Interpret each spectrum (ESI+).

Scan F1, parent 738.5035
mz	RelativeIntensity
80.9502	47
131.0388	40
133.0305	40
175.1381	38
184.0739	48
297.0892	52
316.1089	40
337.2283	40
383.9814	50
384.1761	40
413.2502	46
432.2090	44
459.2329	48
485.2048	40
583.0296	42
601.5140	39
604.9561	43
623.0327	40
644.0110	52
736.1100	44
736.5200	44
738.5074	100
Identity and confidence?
Best ion formula, uncertain: C41H73NO8P+. This scan alone may not settle the call. It comes off at 6.2 min.

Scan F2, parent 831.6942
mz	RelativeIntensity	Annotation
104.9800	15
105.1084	11
116.0992	13
184.0736	100	C5H15NO4P+
185.0852	14
243.1705	12	C12H23N2O3+
264.2760	9
265.2755	12
357.2135	9	C14H34N2O6P+
368.9323	12
407.2629	10
417.9753	10
500.2063	11
606.9914	12
636.6617	12
644.0058	9
661.2921	12
662.9391	11
690.6357	11
717.0082	12
797.1025	10
829.6940	9
What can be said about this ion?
A weak lead: SM 42:0;O4, C47H97N2O8P, [M+H-H2O]+. Confidence 0.64. It comes off at 7.0 min.

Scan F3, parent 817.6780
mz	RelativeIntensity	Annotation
86.1072	13
133.0854	12
184.0741	100	C5H15NO4P+
185.0815	15	C9H13O4+
186.0762	11
187.7885	14
207.0289	16
209.1164	11	C12H17O3+
238.1286	8
239.1450	8	C17H19O+
268.1452	9
298.2104	8
358.2886	15
393.2564	9
415.2161	10
486.8434	13
562.9686	8
579.5352	11
677.1093	10
725.5390	9
814.6519	11
815.6791	9
Annotation?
A weak lead: PC O-38:2, C46H90NO7P, [M+NH4]+. Confidence 0.57. It comes off at 7.1 min.

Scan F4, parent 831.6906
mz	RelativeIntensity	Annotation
82.9457	10
124.9979	7	C4HN2O3+
157.1224	6	C9H17O2+
175.1379	7
184.0746	100
185.0766	21
242.2815	10
273.1617	8
293.1787	8
316.0132	8
393.0238	7
457.2579	8
511.3014	7
542.4763	6
575.5223	7
577.5795	8
647.6071	7
689.6459	10
690.6299	7
706.3275	7
731.0106	7
831.6971	14	C47H96N2O7P+ (precursor)
Identity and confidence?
Best ion formula, uncertain: C47H96N2O7P+. It comes off at 7.4 min.

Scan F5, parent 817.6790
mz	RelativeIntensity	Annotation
86.0979	8
145.0185	17
148.1737	10
162.0137	10
175.1352	11
184.0746	100
185.0798	8
206.9458	8
221.9467	7
241.1379	8
256.9592	13
308.2866	11
323.2522	9
341.3029	10	C21H41O3+
354.8688	8
426.1588	8
565.5132	8
574.3066	10
674.6088	10	C43H80NO4+
675.6354	13
698.9188	10
798.0278	10
Best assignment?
Probably PC O-38:2, C46H90NO7P, as [M+NH4]+. Confidence 0.74. It comes off at 7.6 min.

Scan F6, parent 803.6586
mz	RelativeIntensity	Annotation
104.1080	13	C5H14NO+
146.9760	14
162.8244	10
178.2160	10
184.0745	100
227.0877	11
264.2726	8
305.0598	8
349.1887	12
422.3347	9
447.3484	9
479.6809	10
487.2643	10
502.3734	10
579.1044	8
598.9710	11
625.5202	11
661.5870	8	C39H82O5P+
687.3322	10
688.9748	11
757.5721	11
780.5260	10
Best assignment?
A weak lead: SM 40:1;O3, C45H91N2O7P, [M+H]+. This scan alone may not settle the call. Confidence 0.67. It comes off at 7.7 min.

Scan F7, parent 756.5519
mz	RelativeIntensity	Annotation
89.0856	15
99.0813	12	C6H11O+
124.9988	10	C2H6O4P+
146.9835	11	C4H4O4P+
164.9365	11
184.0750	100	C12H10NO+
185.0742	9
203.0835	14	C9H16O3P+
243.1609	17	C13H23O4+
286.1317	10
308.1331	14
331.2930	11
373.2321	10
382.2959	10	C22H40NO4+
389.1750	12
431.2170	10	C21H36O7P+
456.1532	13
490.6708	10
639.6891	9
677.4916	10	C40H70O6P+
715.0552	10
716.9541	10
Identity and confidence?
Best ion formula, uncertain: C42H79NO8P+. Confidence 0.74. It comes off at 7.9 min.

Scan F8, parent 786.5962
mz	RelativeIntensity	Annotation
103.0298	14
130.8294	9
183.8271	12
184.0749	100
185.0729	10
204.0878	11	C8H14NO5+
210.9978	11
256.8224	9
273.0469	8
362.0386	9
382.7629	10
426.3849	7
461.1346	8
543.4865	8
601.5430	14
604.8042	8
605.5414	21
689.6382	12
725.5681	15
746.0287	9
782.5606	8
783.5629	14
What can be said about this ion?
The ion is C44H85NO8P+. This scan alone may not settle the call. Confidence 0.98. It comes off at 8.2 min.

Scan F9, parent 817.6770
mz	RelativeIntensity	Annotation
65.9830	7
101.0958	5	C6H13O+
124.9991	15
133.0854	5
183.9078	5
184.0737	100	C5H15NO4P+
185.0756	18
274.1284	5
294.9342	5
297.2876	4	C18H37N2O+
352.2711	5
353.2680	5	C21H37O4+
355.2809	4
357.1380	4
561.6578	4
666.9265	4
675.5994	6
675.6432	4
676.6022	5	C39H83NO5P+
782.4487	5
815.7029	5
817.6765	5	C46H94N2O7P+ (precursor)
Which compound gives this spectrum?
Best ion formula, uncertain: C46H94N2O7P+. Confidence 0.57. It comes off at 8.4 min.

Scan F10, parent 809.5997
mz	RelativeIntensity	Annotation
68.9545	12
145.1169	8
155.0093	10
184.0737	100	C5H15NO4P+
198.9774	8
201.1283	9	C14H17O+
207.9998	9	C5H7NO6P+
289.3151	11
331.1886	10
465.1260	11
539.3100	10	C24H48N2O9P+
575.5610	10
603.5193	10
617.5125	10
628.2234	12
664.7883	11
666.4756	10	C34H69NO9P+
711.6286	11	C42H83N2O6+
750.5353	14
753.5241	10
790.6505	9
806.6744	11
What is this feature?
A weak lead: PS 36:0, C42H82NO10P, [M+NH4]+. Confidence 0.57. It comes off at 8.8 min.

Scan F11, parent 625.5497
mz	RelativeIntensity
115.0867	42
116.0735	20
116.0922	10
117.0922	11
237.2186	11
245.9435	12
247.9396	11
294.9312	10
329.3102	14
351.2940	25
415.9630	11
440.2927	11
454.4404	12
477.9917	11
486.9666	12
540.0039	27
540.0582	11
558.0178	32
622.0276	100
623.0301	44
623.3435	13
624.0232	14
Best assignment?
Best ion formula, uncertain: C37H73N2O5+. This scan alone may not settle the call. Some main peaks are unassigned, so the spectrum may be mixed. It comes off at 8.8 min.

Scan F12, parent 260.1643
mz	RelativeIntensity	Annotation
85.0610	13
104.0534	18
116.0650	15
119.0717	13
144.0437	11	C9H6NO+
146.0622	40
147.0682	38
148.0748	15	C9H10NO+
148.0942	11
173.0922	10
175.0634	100
176.0696	22
177.0717	11
184.0995	14
186.0574	16
188.0701	36	C11H10NO2+
189.0726	16
200.1006	12
203.0924	14
214.0756	10
232.1363	10
260.1635	61	C16H22NO2+ (precursor)
Identity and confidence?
[M+H]+ of C16H21NO2; probably 2-heptyl-3-hydroxy-4(1H)-Quinolone, CCCCCCCc1nc2ccccc2c(O)c1O or a near isomer. Confidence 0.74. It comes off at 8.9 min.
Chance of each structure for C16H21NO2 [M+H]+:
0.43 2-heptyl-3-hydroxy-4(1H)-Quinolone, CCCCCCCc1nc2ccccc2c(O)c1O
0.57 none of these

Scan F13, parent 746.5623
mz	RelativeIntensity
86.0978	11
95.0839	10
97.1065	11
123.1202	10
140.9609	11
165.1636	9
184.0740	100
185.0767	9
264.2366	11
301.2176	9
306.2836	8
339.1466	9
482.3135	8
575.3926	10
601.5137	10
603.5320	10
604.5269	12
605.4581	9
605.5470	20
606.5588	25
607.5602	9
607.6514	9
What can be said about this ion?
Precursor loses C2H8NO4P to 605.5470. Fragments with one fitting formula: 165.1636 C12H21+. Formula: undetermined. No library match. It comes off at 9.0 min.

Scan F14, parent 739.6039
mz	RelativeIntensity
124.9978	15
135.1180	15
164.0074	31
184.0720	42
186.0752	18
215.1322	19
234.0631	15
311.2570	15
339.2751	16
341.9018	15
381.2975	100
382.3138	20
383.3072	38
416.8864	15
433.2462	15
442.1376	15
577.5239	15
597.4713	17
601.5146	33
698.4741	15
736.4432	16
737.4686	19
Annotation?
Fragments with one fitting formula: 135.1180 C10H15+. Formula: undetermined. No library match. It comes off at 9.2 min.

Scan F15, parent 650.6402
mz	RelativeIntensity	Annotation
87.0468	8
95.0841	10
100.9161	12
137.0776	9
234.2154	8
242.1207	9
243.1983	9
252.2703	18	C17H34N+
253.2637	8
264.2694	100	C18H34N+
265.2696	36
266.2801	9
282.2777	36	C18H36NO+
283.2993	10	C19H39O+
292.3286	10
321.0832	8
486.2953	9
630.6268	13
647.4328	10
648.4681	10
648.5234	10
648.5639	9
Which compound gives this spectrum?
A weak lead: Cer 42:1;O2, C42H83NO3, [M+H]+. Confidence 0.57. It comes off at 9.7 min.

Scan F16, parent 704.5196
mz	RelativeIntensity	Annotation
87.0431	8	C4H7O2+
104.1060	7	C5H14NO+
184.0745	100
185.0756	7
186.0898	7
226.9500	7
249.2244	6
251.2337	5
267.2703	10	C18H35O+
275.0080	5
390.9695	7
393.2447	8
409.2510	6
463.4039	6
475.3016	8
533.3206	6	C27H50O8P+
563.5029	15	C36H67O4+
564.5065	5
565.4901	8
565.5204	7	C36H69O4+
605.5606	10
649.4451	7
What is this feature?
Best ion formula, uncertain: C38H75NO8P+. Likely class: Glycerophospholipids. Confidence 0.74. It comes off at 9.7 min.

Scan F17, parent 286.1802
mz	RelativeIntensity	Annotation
76.9709	9
82.0250	9
130.0621	11
146.0614	40	C9H8NO+
147.0695	9
173.0764	10
175.0629	100
176.0642	10
179.9800	11
186.0547	64	C11H8NO2+
188.0723	30	C11H10NO2+
188.1756	9
189.0751	14
190.0892	13
199.0812	10
200.1034	22
212.0647	10
230.8931	10
268.1129	10
284.1684	11
284.3427	10
286.1805	16	C18H24NO2+ (precursor)
Which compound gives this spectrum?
Likely formula C18H23NO2 ([M+H]+, ion C18H24NO2+). Confidence 0.81. It comes off at 9.9 min.
Chance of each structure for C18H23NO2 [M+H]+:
0.10 1-hydroxy-2-(non-1-en-1-yl)quinolin-4-one, CCCCCCCC=Cc1cc(=O)c2ccccc2n1O
0.04 3-(3-cyclohexylpropyl)-4-hydroxy-1H-quinolin-2-one, O=c1[nH]c2ccccc2c(O)c1CCCC1CCCCC1
0.86 none of these

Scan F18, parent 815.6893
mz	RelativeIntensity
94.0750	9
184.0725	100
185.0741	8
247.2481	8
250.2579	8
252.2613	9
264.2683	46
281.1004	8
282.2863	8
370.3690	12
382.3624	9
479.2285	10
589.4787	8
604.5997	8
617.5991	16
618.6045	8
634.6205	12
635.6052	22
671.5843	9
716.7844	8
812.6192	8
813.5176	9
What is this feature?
A weak lead: SM 41:3;O2, C46H89N2O6P, [M+NH4]+. What was isolated is the M+1 isotope of that ion. Confidence 0.56. It comes off at 9.9 min.

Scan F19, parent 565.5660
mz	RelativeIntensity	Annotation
107.0883	6
123.9402	6
252.2664	7
253.2765	6
263.2495	5	C17H31N2+
264.2690	35	C18H34N+
265.2689	9
281.2968	11	C18H37N2+
282.2794	100	C18H36NO+
283.2793	29
284.2952	9	C18H38NO+
299.3046	7	C18H39N2O+
300.2891	8	C18H38NO2+
309.3262	26	C20H41N2+
310.3110	76	C20H40NO+
311.3152	16
312.3161	9
327.3358	26	C20H43N2O+
328.3470	8
562.3689	7
562.5493	5
563.1765	6
What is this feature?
Tentatively N-[2-(hexadecanoylamino)ethyl]octadecanamide, CCCCCCCCCCCCCCCCCC(=O)NCCNC(=O)CCCCCCCCCCCCCCC or a related isomer (C36H72N2O2, [M+H]+). Confidence 0.68. It comes off at 10.1 min.
Chance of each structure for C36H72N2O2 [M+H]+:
0.68 N-[2-(hexadecanoylamino)ethyl]octadecanamide, CCCCCCCCCCCCCCCCCC(=O)NCCNC(=O)CCCCCCCCCCCCCCC
0.32 none of these

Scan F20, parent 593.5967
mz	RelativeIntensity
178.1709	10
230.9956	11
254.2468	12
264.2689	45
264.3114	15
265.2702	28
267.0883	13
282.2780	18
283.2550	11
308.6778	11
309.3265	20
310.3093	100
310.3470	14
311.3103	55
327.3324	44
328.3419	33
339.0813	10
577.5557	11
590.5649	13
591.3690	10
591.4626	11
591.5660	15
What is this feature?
Likely formula C38H76N2O2 ([M+H]+, ion C38H77N2O2+). It comes off at 10.2 min.

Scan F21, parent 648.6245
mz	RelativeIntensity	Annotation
95.0839	9
97.0674	5
123.1224	6
185.0578	5
206.1286	5
212.2060	5
250.2558	10
252.2623	12
261.9378	5
262.2516	7	C18H32N+
263.2464	13
264.2689	100	C18H34N+
265.2729	14
266.2624	5
268.3048	5
280.2561	6
282.2782	29	C18H36NO+
308.1887	5
402.7616	5
631.6024	6	C42H79O3+
632.6312	9
645.5541	6
Which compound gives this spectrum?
Probably Cer 42:2;O2, C42H81NO3, as [M+H]+. Confidence 0.74. It comes off at 10.3 min.

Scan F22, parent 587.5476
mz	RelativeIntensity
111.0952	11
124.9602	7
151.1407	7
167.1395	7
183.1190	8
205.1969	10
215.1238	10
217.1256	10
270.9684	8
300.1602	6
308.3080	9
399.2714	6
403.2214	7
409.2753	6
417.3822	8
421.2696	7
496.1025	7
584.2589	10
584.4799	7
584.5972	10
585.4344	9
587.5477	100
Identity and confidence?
The ion is C36H72N2NaO2+. Another ion of the same compound would help confirm this. It comes off at 10.3 min.

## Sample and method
Acquired on: maXis
Run type: blank
Title: CF Strains ASM Media
Tags: Cystic Fibrosis, isolates, pathogen
MassIVE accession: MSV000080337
